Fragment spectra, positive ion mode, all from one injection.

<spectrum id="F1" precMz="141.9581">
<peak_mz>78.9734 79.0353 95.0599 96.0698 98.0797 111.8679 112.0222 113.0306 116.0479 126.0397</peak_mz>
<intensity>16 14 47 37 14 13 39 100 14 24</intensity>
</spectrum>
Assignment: Not annotated. Elutes at 0.5 min.

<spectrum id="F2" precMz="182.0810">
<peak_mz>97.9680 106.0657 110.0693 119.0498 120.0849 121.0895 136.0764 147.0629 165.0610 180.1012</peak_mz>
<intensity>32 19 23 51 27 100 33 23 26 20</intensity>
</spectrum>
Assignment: Ion C9H12NO3+, likely [M+H]+ of C9H11NO3; structure open. Much of the strong signal is not assigned to this ion. Elutes at 0.7 min.

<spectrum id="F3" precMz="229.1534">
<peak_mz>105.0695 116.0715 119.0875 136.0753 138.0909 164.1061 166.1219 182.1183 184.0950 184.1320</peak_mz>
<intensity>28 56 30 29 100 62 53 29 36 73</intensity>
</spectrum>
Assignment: Ion formula probably C11H21N2O3+. This spectrum alone may not be enough to confirm it. Elutes at 0.7 min.
Peaks: m/z 184.1320 C10H18NO2+ (CH3NO lost); m/z 182.1183 C10H16NO2+ (CH5NO lost); m/z 166.1219 C10H16NO+ (CH5NO2 lost); m/z 164.1061 C10H14NO+ (CH7NO2 lost); m/z 138.0909 C8H12NO+ (C3H9NO2 lost); m/z 136.0753 C8H10NO+ (C3H11NO2 lost); m/z 116.0715 C5H10NO2+; m/z 105.0695 C8H9+

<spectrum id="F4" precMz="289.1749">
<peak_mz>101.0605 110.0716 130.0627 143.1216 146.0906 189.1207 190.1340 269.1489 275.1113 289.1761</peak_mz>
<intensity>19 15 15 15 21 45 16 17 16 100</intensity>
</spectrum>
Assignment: Fragments with one fitting formula: 101.0605 C5H9O2+. Elutes at 0.9 min.

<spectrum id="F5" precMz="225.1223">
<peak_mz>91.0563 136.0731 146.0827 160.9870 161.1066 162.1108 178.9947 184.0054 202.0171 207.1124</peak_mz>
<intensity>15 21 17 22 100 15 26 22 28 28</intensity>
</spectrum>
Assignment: Ion formula probably C9H18N2NaO3+. Another ion of the same compound would help confirm this. Much of the strong signal is not assigned to this ion. Elutes at 1.2 min.

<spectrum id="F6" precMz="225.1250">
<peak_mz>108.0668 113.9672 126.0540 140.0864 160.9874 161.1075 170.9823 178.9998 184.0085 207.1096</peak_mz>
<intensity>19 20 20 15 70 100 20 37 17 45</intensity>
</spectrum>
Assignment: Ion formula probably C11H17N2O3+. This spectrum alone may not be enough to confirm it. Much of the strong signal is not assigned to this ion. Elutes at 1.2 min.

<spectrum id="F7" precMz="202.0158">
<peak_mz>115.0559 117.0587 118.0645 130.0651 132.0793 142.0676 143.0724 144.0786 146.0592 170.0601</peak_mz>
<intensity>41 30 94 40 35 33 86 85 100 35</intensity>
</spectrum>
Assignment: Unknown. Elutes at 1.2 min.

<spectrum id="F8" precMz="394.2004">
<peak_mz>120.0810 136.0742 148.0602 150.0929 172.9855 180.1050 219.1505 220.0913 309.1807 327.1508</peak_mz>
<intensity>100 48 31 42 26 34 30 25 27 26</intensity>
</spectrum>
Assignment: Fragments with one fitting formula: 120.0810 C8H10N+. Elutes at 2.0 min.

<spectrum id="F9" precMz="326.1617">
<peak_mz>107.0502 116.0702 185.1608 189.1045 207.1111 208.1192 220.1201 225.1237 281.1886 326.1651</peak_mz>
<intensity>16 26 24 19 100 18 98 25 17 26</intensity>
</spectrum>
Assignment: Fragments with one fitting formula: 116.0702 C5H10NO2+, 107.0502 C7H7O+. Elutes at 2.2 min.

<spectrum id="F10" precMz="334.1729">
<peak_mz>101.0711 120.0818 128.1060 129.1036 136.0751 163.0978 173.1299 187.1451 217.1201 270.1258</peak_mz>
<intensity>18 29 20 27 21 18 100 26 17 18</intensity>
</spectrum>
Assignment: Fragments with one fitting formula: 120.0818 C8H10N+, 101.0711 C4H9N2O+. Elutes at 2.4 min.

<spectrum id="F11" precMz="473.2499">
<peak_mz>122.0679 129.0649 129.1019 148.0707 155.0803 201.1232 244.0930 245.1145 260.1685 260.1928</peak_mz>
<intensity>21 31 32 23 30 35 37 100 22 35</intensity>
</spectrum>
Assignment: Unassigned. Elutes at 2.9 min.

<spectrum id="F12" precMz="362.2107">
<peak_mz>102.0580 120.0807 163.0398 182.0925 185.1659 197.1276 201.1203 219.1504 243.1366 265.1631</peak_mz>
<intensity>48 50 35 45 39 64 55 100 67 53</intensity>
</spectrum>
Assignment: Fragments with one fitting formula: 120.0807 C8H10N+. Elutes at 3.0 min.

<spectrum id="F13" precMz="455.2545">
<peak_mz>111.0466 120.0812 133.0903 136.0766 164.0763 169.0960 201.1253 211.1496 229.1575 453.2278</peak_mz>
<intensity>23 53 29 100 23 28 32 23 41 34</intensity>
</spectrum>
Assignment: Fragments with one fitting formula: 136.0766 C8H10NO+, 120.0812 C8H10N+. Elutes at 3.4 min.

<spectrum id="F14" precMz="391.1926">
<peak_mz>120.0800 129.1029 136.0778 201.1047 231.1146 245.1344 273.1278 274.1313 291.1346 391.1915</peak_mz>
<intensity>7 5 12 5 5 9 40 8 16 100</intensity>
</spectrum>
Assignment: Mass differences fit C6H10O4 to 245.1344. Fragments with one fitting formula: 129.1029 C6H13N2O+. Elutes at 3.5 min.

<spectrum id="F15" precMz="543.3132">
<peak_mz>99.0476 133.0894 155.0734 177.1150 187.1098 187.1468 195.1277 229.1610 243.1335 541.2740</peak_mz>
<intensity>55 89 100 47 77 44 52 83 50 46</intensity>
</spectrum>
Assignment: No annotation. Elutes at 3.8 min.

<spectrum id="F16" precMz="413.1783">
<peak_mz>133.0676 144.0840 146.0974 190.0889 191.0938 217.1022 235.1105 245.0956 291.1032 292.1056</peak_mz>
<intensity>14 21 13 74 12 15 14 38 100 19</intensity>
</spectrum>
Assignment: Fragments with one fitting formula: 146.0974 C10H12N+. Elutes at 3.8 min.

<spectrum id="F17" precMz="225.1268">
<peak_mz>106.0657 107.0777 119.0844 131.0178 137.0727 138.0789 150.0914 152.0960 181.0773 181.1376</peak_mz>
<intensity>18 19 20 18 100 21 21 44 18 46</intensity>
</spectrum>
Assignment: Mass differences fit CO2 to 181.1376. Elutes at 3.8 min.

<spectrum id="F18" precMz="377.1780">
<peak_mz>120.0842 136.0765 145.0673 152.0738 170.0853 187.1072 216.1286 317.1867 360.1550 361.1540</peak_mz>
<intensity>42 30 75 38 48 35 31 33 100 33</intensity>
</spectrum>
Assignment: Fragments with one fitting formula: 136.0765 C8H10NO+. Elutes at 3.8 min.

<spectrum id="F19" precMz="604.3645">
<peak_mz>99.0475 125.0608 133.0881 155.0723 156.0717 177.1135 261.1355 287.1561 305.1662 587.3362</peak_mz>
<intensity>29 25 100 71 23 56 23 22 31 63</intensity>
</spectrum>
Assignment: Mass differences fit NH3 to 587.3362. Elutes at 3.9 min.

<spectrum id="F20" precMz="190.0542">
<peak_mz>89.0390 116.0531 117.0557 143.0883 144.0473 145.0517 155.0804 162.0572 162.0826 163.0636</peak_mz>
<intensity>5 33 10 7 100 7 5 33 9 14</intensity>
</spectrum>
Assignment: Ion formula probably C7H12NO3S+. This spectrum alone may not be enough to confirm it. Elutes at 4.1 min.
Peaks: m/z 162.0572 C6H12NO2S+ (CO lost); m/z 144.0473 C6H10NOS+ (CH2O2 lost); m/z 116.0531 C5H10NS+ (C2H2O3 lost); m/z 89.0390 C7H5+

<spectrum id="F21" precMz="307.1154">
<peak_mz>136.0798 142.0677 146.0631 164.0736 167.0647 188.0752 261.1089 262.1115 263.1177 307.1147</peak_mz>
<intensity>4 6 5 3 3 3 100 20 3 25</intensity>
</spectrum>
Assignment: Mass differences fit CH2O2 to 261.1089. Formula candidates: C12H23N2O3S2+ 0.12. Elutes at 4.2 min.

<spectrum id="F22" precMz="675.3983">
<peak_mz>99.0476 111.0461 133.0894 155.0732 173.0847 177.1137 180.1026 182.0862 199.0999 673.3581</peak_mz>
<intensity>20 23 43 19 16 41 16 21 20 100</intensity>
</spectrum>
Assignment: Unassigned. Elutes at 4.2 min.

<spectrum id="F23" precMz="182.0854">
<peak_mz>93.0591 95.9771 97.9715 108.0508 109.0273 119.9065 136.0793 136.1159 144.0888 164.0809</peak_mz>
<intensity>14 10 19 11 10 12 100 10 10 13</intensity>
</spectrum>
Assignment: Mass differences fit CH2O2 to 136.0793. Elutes at 4.3 min.

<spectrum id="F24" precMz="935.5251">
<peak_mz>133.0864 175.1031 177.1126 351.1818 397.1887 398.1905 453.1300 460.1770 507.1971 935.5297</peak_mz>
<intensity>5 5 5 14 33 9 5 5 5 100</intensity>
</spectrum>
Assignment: Fragments with one fitting formula: 133.0864 C6H13O3+. Elutes at 4.4 min.

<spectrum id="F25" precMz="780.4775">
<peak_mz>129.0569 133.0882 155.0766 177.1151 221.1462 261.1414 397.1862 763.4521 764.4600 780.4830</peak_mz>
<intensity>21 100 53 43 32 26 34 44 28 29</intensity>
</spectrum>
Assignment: Mass differences fit NH3 to 763.4521. Elutes at 4.4 min.

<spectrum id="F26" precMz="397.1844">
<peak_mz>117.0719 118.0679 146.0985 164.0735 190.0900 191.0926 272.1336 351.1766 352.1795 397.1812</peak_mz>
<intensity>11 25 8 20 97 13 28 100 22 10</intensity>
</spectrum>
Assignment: Ion formula probably C20H29O8+. This spectrum alone may not be enough to confirm it. Much of the strong signal is not assigned to this ion. Elutes at 4.5 min.

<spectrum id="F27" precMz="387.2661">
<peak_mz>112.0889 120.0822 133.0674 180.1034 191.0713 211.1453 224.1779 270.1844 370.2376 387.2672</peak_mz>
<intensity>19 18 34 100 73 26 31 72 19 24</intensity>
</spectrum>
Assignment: Ion formula probably C23H35N2O3+. Elutes at 4.6 min.
Peaks: m/z 387.2672 precursor; m/z 370.2376 C23H32NO3+ (NH3 lost); m/z 270.1844 C18H24NO+; m/z 211.1453 C11H19N2O2+; m/z 191.0713 C11H11O3+

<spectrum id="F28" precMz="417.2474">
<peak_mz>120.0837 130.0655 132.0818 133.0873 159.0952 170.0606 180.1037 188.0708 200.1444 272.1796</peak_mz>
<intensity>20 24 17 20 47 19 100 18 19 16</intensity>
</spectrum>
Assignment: Fragments with one fitting formula: 132.0818 C9H10N+, 130.0655 C9H8N+. Elutes at 4.6 min.

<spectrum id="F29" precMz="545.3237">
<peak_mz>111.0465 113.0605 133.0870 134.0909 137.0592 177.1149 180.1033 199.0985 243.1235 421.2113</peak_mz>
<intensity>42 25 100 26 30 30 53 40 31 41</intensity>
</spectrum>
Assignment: Fragments with one fitting formula: 113.0605 C6H9O2+. Elutes at 4.6 min.

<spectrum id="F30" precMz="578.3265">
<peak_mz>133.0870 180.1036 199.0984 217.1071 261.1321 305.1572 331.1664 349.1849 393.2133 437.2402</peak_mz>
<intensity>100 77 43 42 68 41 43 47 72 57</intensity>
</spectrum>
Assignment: No annotation. Elutes at 4.7 min.

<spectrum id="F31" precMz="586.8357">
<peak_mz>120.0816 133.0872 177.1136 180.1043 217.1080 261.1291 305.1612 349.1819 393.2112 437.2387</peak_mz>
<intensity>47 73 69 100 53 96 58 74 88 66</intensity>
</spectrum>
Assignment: Fragments with one fitting formula: 120.0816 C8H10N+. Elutes at 4.7 min.

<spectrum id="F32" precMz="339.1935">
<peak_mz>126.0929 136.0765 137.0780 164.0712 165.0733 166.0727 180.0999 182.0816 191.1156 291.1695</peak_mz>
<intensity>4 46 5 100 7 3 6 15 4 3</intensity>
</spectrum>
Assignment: Ion formula probably C17H27N2O5+. Elutes at 4.7 min.
Peaks: m/z 182.0816 C9H12NO3+; m/z 164.0712 C9H10NO2+; m/z 136.0765 C8H10NO+

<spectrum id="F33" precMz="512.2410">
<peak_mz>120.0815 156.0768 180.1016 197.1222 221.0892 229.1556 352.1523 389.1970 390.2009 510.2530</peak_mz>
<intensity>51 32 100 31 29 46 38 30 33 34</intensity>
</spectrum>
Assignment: Fragments with one fitting formula: 120.0815 C8H10N+. Elutes at 4.9 min.

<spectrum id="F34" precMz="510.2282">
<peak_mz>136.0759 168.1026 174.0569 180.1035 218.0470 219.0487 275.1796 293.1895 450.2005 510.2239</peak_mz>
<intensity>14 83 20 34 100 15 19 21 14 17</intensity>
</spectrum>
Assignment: No annotation. Elutes at 5.0 min.

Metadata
Organism: Homo sapiens
Instrument: maXis
Study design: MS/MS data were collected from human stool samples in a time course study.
Material: stool
Method: maXis instrument, MS/MS
Project: Human Stool Study from Human Stool
Keywords: Human, Time Course, Stool
